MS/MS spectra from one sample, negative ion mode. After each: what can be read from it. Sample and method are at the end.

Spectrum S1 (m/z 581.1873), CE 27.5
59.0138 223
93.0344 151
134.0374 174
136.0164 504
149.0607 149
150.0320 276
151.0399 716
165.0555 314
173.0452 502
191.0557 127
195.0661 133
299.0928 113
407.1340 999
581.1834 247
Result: Assigned ions: 173.0452 C7H9O5-, 165.0555 C9H9O3-, 151.0399 C8H7O3-, 149.0607 C9H9O2-, 93.0344 C6H5O-, 59.0138 C2H3O2-. Ion formula C27H33O14-; adduct and structure open. Confidence 0.99.

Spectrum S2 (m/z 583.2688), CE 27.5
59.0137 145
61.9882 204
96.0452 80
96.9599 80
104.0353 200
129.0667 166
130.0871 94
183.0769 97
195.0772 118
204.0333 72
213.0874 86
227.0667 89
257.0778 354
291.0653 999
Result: Small ions: 104.0353 C3H6NO3-, 59.0137 C2H3O2-.

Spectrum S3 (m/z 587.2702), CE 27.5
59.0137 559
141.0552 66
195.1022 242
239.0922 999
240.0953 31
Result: Tentative formulas, best first: C33H39N4O4S- (score 0.16, explains 89%). Small ions: 59.0137 C2H3O2-.

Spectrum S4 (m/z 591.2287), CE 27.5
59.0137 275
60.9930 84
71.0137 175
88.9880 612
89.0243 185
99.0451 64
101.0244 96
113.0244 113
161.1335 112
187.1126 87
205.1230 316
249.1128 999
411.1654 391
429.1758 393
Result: Likely formula C26H40O15 ([M-H]-, ion C26H39O15-). Confidence 0.96.

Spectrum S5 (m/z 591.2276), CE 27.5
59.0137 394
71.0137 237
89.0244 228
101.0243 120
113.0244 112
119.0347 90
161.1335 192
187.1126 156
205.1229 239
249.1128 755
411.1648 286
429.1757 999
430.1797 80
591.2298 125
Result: Fragments: 161.1335 C12H17-, 89.0244 C3H5O3-, 71.0137 C3H3O2-, 59.0137 C2H3O2-. Likely formula C26H40O15 ([M-H]-, ion C26H39O15-).

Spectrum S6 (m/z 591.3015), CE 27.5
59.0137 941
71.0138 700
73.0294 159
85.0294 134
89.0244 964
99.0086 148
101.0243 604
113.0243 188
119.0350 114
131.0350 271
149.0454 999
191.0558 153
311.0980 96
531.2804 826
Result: Peaks explained: 149.0454 C5H9O5-, 89.0244 C3H5O3-, 71.0138 C3H3O2-, 59.0137 C2H3O2-. Likely formula C26H44O11 ([M+CH3COO]-, ion C28H47O13-). Confidence 0.77.

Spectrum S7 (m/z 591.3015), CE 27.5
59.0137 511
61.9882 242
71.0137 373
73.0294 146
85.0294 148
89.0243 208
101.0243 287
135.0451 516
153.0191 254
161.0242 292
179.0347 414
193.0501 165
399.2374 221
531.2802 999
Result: Ion formula C28H47O13-; adduct and structure open. Confidence 0.99.

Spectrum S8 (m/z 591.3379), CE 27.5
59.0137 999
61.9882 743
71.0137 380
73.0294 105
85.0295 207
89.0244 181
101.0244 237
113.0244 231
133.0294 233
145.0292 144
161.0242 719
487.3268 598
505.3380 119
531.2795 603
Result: Mass differences fit C3H2O3 to 505.3380. Small ions: 113.0244 C5H5O3-, 101.0244 C4H5O3-, 85.0295 C4H5O2-, 71.0137 C3H3O2-, 59.0137 C2H3O2-. Possible markers: 113.0244 (hexuronic acid or hexose fragment).

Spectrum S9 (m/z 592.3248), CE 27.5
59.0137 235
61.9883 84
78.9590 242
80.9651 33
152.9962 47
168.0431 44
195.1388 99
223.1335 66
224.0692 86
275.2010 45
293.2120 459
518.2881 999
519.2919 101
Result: Assigned ions: 293.2120 C18H29O3-, 195.1388 C12H19O2-, 78.9590 O3P-, 59.0137 C2H3O2-. Ion formula C28H51NO10P-; adduct and structure open.

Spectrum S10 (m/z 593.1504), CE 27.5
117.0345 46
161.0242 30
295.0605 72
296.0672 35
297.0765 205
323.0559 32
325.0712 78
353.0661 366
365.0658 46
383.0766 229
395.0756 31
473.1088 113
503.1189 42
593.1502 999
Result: Peaks explained: 473.1088 C23H21O11-, 323.0559 C18H11O6-, 161.0242 C9H5O3-, 117.0345 C8H5O-. Ion formula C27H29O15-; adduct and structure open.

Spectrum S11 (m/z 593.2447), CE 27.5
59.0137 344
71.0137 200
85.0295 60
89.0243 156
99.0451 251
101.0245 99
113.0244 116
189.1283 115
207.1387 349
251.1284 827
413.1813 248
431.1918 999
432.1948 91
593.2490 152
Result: Likely formula C26H42O15 ([M-H]-, ion C26H41O15-).

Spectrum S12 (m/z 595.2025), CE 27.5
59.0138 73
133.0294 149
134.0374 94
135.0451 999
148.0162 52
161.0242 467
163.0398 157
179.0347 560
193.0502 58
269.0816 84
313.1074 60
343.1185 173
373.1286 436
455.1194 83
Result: Assigned ions: 179.0347 C9H7O4-, 161.0242 C9H5O3-, 135.0451 C8H7O2-. Tentative composition C28H35O14-. Confidence 0.89.

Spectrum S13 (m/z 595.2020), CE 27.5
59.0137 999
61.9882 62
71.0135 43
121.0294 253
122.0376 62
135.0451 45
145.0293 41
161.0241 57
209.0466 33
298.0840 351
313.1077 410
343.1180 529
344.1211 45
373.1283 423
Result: Small ions: 121.0294 C7H5O2-, 59.0137 C2H3O2-.

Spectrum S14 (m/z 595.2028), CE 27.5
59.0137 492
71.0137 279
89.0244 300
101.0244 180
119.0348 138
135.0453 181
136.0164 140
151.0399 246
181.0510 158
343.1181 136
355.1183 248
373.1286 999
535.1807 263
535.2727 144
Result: Likely formula C26H32O12 ([M+CH3COO]-, ion C28H35O14-). Confidence 0.84.
Possible structures for C26H32O12 [M+CH3COO]- (probability): 1-Hydroxypinoresinol 1-O-glucoside, COc1cc(C2OCC3(OC4OC(CO)C(O)C(O)C4O)C(c4ccc(O)c(OC)c4)OCC23)ccc1O 44%; 8-Hydroxypinoresinol 4'-glucoside, COc1cc(C2OCC3C(c4ccc(OC5OC(CO)C(O)C(O)C5O)c(OC)c4)OCC23O)ccc1O 7%; COc1ccc(C2OCC3(OC4OC(CO)C(O)C(O)C4O)C(c4ccc(O)c(OC)c4)OCC23)cc1O 4%; something else 45%

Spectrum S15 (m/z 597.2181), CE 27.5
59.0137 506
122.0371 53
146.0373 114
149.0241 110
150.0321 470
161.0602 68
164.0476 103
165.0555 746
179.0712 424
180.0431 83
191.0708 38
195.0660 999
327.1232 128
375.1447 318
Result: Assigned ions: 375.1447 C20H23O7-, 195.0660 C10H11O4-, 179.0712 C10H11O3-, 165.0555 C9H9O3-, 149.0241 C8H5O3-, 59.0137 C2H3O2-. [M+CH3COO]- of C26H34O12; a weak lead is Citrusin A, COc1cc(C=CCO)ccc1OC(CO)C(O)c1ccc(OC2OC(CO)C(O)C(O)C2O)c(OC)c1 or something close to it. Confidence 0.52.
Possible structures for C26H34O12 [M+CH3COO]- (probability): Citrusin A, COc1cc(C=CCO)ccc1OC(CO)C(O)c1ccc(OC2OC(CO)C(O)C(O)C2O)c(OC)c1 52%; COc1ccc(C=CCO)cc1OC(CO)C(O)c1ccc(OC2OC(CO)C(O)C(O)C2O)c(OC)c1 8%; COc1cc(C(O)C(CO)Oc2ccc(C=CCOC3OC(CO)C(O)C(O)C3O)cc2OC)ccc1O 3%; something else 37%

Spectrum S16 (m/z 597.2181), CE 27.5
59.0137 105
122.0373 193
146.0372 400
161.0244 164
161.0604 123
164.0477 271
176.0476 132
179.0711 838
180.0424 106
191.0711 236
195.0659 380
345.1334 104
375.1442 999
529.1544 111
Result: Ion formula C28H37O14-; adduct and structure open. Confidence 1.00.

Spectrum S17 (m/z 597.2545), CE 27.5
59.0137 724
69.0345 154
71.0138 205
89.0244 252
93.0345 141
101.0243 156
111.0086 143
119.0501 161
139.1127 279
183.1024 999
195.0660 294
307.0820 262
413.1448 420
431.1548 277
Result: Small ions: 139.1127 C9H15O-, 119.0501 C8H7O-, 89.0244 C3H5O3-, 71.0138 C3H3O2-, 59.0137 C2H3O2-. Possible markers: 89.0244 (lactate).

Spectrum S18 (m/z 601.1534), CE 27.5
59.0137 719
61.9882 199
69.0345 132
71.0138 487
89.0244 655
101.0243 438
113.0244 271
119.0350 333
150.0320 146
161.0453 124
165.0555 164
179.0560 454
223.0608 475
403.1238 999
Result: Small ions: 113.0244 C5H5O3-, 101.0243 C4H5O3-, 89.0244 C3H5O3-, 71.0138 C3H3O2-, 59.0137 C2H3O2-. Possible markers: 113.0244 (hexuronic acid or hexose fragment), 89.0244 (lactate).

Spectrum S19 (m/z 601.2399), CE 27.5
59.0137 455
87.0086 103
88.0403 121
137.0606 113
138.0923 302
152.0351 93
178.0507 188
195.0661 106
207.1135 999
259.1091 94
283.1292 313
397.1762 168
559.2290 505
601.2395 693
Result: Mass differences fit C2H2O to 559.2290. Small ions: 88.0403 C3H6NO2-, 87.0086 C3H3O3-, 59.0137 C2H3O2-.

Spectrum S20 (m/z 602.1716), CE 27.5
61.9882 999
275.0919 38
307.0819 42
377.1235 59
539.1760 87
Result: Unknown.

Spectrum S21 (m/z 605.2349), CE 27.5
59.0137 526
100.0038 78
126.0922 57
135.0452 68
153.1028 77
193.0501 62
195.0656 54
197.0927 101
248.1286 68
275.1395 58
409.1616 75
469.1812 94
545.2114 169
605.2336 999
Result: Small ions: 100.0038 C3H2NO3-, 59.0137 C2H3O2-.

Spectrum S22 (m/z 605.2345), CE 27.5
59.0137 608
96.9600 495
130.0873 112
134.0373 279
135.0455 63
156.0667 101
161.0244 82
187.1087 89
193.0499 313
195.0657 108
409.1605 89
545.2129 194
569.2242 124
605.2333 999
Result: Mass differences fit C2H4O2 to 545.2129. Small ions: 156.0667 C7H10NO3-, 130.0873 C6H12NO2-, 59.0137 C2H3O2-.

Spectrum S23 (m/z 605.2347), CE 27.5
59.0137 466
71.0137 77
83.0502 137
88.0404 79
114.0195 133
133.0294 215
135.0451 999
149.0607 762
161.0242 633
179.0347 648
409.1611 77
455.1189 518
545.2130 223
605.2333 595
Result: Small ions: 114.0195 C4H4NO3-, 88.0404 C3H6NO2-, 83.0502 C5H7O-, 71.0137 C3H3O2-, 59.0137 C2H3O2-.

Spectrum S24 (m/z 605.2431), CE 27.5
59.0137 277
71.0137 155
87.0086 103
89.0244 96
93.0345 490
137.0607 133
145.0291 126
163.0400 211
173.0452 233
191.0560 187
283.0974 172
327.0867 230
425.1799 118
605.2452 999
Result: Mass differences fit C6H12O6 to 425.1799. Small ions: 93.0345 C6H5O-, 89.0244 C3H5O3-, 87.0086 C3H3O3-, 71.0137 C3H3O2-, 59.0137 C2H3O2-. Possible markers: 93.0345 (phenolate), 89.0244 (lactate).

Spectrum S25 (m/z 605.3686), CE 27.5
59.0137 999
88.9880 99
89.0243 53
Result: Small ions: 89.0243 C3H5O3-, 59.0137 C2H3O2-.

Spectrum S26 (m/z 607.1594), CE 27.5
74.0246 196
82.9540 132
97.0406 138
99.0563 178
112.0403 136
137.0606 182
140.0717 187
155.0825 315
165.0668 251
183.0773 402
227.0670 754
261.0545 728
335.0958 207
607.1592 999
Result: Small ions: 140.0717 C7H10NO2-, 112.0403 C5H6NO2-, 99.0563 C4H7N2O-, 97.0406 C4H5N2O-, 74.0246 C2H4NO2-. Possible markers: 74.0246 (glycinate).

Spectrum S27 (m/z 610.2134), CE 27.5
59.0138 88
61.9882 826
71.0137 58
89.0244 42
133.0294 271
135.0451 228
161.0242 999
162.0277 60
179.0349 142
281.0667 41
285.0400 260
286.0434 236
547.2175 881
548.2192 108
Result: Small ions: 71.0137 C3H3O2-, 59.0138 C2H3O2-.

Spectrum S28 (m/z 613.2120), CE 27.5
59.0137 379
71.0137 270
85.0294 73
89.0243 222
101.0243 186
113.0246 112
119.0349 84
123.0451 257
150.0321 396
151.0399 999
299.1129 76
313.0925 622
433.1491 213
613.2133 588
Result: Mass differences fit C6H12O6 to 433.1491. Small ions: 123.0451 C7H7O2-, 101.0243 C4H5O3-, 89.0243 C3H5O3-, 71.0137 C3H3O2-, 59.0137 C2H3O2-. Possible markers: 89.0243 (lactate).

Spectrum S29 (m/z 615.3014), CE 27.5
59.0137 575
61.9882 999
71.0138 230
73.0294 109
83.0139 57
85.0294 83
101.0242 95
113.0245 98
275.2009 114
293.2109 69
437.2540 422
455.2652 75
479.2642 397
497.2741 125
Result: Fragments: 113.0245 C5H5O3-, 73.0294 C3H5O2-, 71.0138 C3H3O2-, 59.0137 C2H3O2-. Tentative composition C30H47O13-.

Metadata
Organism listed for the study: Osmanthus fragrans
Instrument: Q Exactive
Title: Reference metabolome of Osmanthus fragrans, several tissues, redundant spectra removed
